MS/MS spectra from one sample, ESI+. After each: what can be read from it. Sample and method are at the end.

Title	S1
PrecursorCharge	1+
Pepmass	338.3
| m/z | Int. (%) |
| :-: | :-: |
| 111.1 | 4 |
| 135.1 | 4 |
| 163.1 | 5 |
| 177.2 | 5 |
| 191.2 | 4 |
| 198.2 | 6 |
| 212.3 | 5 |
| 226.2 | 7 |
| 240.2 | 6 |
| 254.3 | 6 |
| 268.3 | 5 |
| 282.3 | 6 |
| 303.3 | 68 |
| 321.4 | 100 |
Best ion formula, uncertain: C22H44NO+. A better scan would help confirm this. RT 41.1 min. Energy setting: 35.

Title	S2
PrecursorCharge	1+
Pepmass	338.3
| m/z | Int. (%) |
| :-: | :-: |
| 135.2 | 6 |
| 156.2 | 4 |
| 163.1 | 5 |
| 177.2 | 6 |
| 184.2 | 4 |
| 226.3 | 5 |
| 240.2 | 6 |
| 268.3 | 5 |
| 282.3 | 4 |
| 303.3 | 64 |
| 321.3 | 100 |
The ion is C22H44NO+. A better scan would help confirm this. Estimated probability 0.98. RT 41.1 min. Energy setting: 35.

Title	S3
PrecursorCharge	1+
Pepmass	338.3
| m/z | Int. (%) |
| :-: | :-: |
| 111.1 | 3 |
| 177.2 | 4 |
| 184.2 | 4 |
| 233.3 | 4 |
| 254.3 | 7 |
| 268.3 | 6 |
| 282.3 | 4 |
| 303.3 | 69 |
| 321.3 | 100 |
Best ion formula, uncertain: C22H44NO+. A better scan would help confirm this. RT 41.1 min. Energy setting: 35.

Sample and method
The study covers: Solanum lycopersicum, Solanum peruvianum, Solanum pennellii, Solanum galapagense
Mass spectrometer: LTQ-FT (Thermo Fisher Scientific)
This injection: tissue: fruit; organism: Solanum habrochaites; cultivar: LA1777
Title: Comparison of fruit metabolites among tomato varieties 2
